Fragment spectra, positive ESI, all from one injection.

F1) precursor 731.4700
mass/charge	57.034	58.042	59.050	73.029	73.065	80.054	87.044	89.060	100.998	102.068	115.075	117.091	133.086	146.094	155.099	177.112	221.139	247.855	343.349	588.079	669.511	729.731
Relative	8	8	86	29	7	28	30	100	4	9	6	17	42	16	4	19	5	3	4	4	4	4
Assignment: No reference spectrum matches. Formula candidates: C35H72O13P+ (score 0.18, explains 86%). Small ions: 133.086 C6H13O3+, 117.091 C6H13O2+, 115.075 C6H11O2+, 89.060 C4H9O2+, 87.044 C4H7O2+, 73.065 C4H9O+, 73.029 C3H5O2+, 59.050 C3H7O+, 57.034 C3H5O+. Often a marker: 133.086 (polyethylene glycol unit), 89.060 (polyethylene glycol unit); isomers are possible. Observed at 447 s.

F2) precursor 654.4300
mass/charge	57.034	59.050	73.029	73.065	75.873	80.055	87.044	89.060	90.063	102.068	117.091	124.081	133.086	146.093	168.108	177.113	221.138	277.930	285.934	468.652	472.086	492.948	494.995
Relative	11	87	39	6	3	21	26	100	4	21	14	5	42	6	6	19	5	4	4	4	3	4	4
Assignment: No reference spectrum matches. Formula: undetermined. Small ions: 133.086 C6H13O3+, 117.091 C6H13O2+, 89.060 C4H9O2+, 87.044 C4H7O2+, 73.065 C4H9O+, 73.029 C3H5O2+, 59.050 C3H7O+, 57.034 C3H5O+. Often a marker: 133.086 (polyethylene glycol unit), 89.060 (polyethylene glycol unit); isomers are possible. Observed at 449 s.

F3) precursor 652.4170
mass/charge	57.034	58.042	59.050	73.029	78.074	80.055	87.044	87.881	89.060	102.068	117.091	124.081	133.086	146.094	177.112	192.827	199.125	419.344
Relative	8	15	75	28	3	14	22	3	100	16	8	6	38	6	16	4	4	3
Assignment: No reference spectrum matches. Formula candidates: C32H63NO10P+ (score 0.43, explains 79%); C34H58N3O9+ (score 0.15, explains 76%). Small ions: 133.086 C6H13O3+, 117.091 C6H13O2+, 89.060 C4H9O2+, 87.044 C4H7O2+, 73.029 C3H5O2+, 59.050 C3H7O+, 57.034 C3H5O+. Often a marker: 133.086 (polyethylene glycol unit), 89.060 (polyethylene glycol unit); isomers are possible. Observed at 452 s.

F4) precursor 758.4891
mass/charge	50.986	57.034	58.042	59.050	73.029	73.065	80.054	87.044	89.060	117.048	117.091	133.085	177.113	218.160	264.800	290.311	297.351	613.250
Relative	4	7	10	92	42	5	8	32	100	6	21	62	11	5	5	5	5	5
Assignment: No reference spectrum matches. Formula candidates: C36H72NO15+ (score 0.89, explains 78%). The first would be C36H68O15 as [M+NH4]+. If C36H72NO15+: assigned ions: 297.351 C21H45+, 177.113 C8H17O4+, 133.085 C6H13O3+, 117.091 C6H13O2+, 89.060 C4H9O2+, 87.044 C4H7O2+, 73.065 C4H9O+, 73.029 C3H5O2+, 59.050 C3H7O+, 57.034 C3H5O+. Observed at 452 s.

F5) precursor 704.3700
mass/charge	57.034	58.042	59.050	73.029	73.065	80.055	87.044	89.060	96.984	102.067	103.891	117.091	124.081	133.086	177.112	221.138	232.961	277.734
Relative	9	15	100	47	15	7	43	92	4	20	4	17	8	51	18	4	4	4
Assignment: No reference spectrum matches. Formula: undetermined. Small ions: 133.086 C6H13O3+, 117.091 C6H13O2+, 89.060 C4H9O2+, 87.044 C4H7O2+, 73.065 C4H9O+, 73.029 C3H5O2+, 59.050 C3H7O+, 57.034 C3H5O+. Often a marker: 133.086 (polyethylene glycol unit), 89.060 (polyethylene glycol unit); isomers are possible. Observed at 453 s.

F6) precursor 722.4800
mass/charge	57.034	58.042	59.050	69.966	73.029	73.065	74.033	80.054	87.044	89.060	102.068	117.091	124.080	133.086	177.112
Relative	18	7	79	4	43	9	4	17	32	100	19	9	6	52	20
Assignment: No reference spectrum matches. Formula candidates: C38H69NNaO10+ (score 0.11, explains 85%). Small ions: 133.086 C6H13O3+, 117.091 C6H13O2+, 89.060 C4H9O2+, 87.044 C4H7O2+, 73.065 C4H9O+, 73.029 C3H5O2+, 59.050 C3H7O+, 57.034 C3H5O+. Often a marker: 133.086 (polyethylene glycol unit), 89.060 (polyethylene glycol unit); isomers are possible. Observed at 456 s.

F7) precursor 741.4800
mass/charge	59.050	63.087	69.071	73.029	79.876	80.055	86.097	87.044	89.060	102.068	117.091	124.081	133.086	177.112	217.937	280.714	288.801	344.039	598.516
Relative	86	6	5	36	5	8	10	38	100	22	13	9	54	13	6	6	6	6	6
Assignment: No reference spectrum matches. Formula: undetermined. Small ions: 133.086 C6H13O3+, 117.091 C6H13O2+, 89.060 C4H9O2+, 87.044 C4H7O2+, 86.097 C5H12N+, 73.029 C3H5O2+, 59.050 C3H7O+. Often a marker: 133.086 (polyethylene glycol unit), 89.060 (polyethylene glycol unit); isomers are possible. Observed at 456 s.

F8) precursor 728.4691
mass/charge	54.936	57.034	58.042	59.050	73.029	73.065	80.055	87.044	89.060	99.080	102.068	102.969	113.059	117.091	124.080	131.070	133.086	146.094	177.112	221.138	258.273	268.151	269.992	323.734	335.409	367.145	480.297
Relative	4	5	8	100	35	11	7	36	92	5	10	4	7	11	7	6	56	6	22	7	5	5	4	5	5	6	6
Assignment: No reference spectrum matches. Formula candidates: C37H66N3O11+ (score 0.15, explains 93%). Small ions: 131.070 C6H11O3+, 117.091 C6H13O2+, 89.060 C4H9O2+, 87.044 C4H7O2+, 73.065 C4H9O+, 73.029 C3H5O2+, 59.050 C3H7O+, 57.034 C3H5O+. Often a marker: 89.060 (polyethylene glycol unit); isomers are possible. Observed at 457 s.

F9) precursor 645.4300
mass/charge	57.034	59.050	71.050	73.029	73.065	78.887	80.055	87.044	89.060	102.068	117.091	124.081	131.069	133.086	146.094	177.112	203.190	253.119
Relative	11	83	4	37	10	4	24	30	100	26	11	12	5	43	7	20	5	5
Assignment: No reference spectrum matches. Formula: undetermined. Small ions: 133.086 C6H13O3+, 117.091 C6H13O2+, 89.060 C4H9O2+, 87.044 C4H7O2+, 73.065 C4H9O+, 73.029 C3H5O2+, 59.050 C3H7O+, 57.034 C3H5O+. Often a marker: 133.086 (polyethylene glycol unit), 89.060 (polyethylene glycol unit); isomers are possible. Observed at 457 s.

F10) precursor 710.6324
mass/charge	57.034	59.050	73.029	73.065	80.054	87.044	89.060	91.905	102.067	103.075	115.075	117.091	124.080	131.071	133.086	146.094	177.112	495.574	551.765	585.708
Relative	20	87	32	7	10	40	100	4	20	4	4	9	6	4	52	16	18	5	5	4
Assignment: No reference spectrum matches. Formula: undetermined. Small ions: 133.086 C6H13O3+, 117.091 C6H13O2+, 89.060 C4H9O2+, 87.044 C4H7O2+, 73.065 C4H9O+, 73.029 C3H5O2+, 59.050 C3H7O+, 57.034 C3H5O+. Often a marker: 133.086 (polyethylene glycol unit), 89.060 (polyethylene glycol unit); isomers are possible. Observed at 457 s.

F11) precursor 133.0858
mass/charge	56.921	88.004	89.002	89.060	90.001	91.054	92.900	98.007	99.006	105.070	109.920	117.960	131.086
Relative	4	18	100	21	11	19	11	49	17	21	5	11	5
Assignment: Best ion formula, uncertain: C6H13O3+. This spectrum alone may not be enough to confirm it. Much of the strong signal is not assigned to this ion. Observed at 458 s.

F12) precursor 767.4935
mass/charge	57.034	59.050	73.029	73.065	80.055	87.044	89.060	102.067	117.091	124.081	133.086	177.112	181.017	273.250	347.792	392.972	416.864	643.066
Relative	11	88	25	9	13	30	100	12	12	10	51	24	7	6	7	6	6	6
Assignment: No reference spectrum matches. Formula: undetermined. Small ions: 133.086 C6H13O3+, 89.060 C4H9O2+, 87.044 C4H7O2+, 73.065 C4H9O+, 73.029 C3H5O2+, 59.050 C3H7O+, 57.034 C3H5O+. Often a marker: 133.086 (polyethylene glycol unit), 89.060 (polyethylene glycol unit); isomers are possible. Observed at 459 s.

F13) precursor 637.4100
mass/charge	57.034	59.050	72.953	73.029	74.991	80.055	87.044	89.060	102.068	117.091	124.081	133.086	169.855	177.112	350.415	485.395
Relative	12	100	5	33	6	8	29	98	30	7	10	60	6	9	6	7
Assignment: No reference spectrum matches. Formula: undetermined. Small ions: 117.091 C6H13O2+, 89.060 C4H9O2+, 87.044 C4H7O2+, 73.029 C3H5O2+, 59.050 C3H7O+, 57.034 C3H5O+. Often a marker: 89.060 (polyethylene glycol unit); isomers are possible. Observed at 460 s.

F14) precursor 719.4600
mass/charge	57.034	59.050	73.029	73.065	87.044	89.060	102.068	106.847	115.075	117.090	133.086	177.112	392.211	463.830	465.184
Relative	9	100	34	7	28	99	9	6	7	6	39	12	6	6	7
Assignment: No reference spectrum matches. Formula: undetermined. Small ions: 133.086 C6H13O3+, 89.060 C4H9O2+, 87.044 C4H7O2+, 73.065 C4H9O+, 73.029 C3H5O2+, 59.050 C3H7O+, 57.034 C3H5O+. Often a marker: 133.086 (polyethylene glycol unit), 89.060 (polyethylene glycol unit); isomers are possible. Observed at 464 s.

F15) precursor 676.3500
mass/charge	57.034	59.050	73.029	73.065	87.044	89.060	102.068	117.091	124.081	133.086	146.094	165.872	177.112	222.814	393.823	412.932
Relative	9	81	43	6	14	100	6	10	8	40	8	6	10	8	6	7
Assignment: Best ion formula, uncertain: C40H46N5O5+. (p = 0.65). Observed at 473 s.
Fragment ions: 57.034 = C3H5O+; 59.050 = C3H7O+; 73.029 = C3H5O2+; 73.065 = C4H9O+; 87.044 = C4H7O2+; 117.091 = C6H13O2+

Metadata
Species: Mus musculus
Mass spectrometer: Q Exactive
Study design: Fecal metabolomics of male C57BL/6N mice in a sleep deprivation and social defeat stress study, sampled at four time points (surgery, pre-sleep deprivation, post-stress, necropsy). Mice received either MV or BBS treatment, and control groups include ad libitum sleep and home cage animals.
Strain: C57BL/6N
Material: stool
Extract: methanol-water (1:1)
Method: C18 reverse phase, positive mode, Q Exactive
Sleep: sleep deprivation
Treatment: MV
Time: surgery
Latitude and longitude as deposited: 42.06 N, 87.67 W
Dataset: ONR Primary - Stool
Keywords: sleep, GNPS, ONR, Stool, Metabolomics
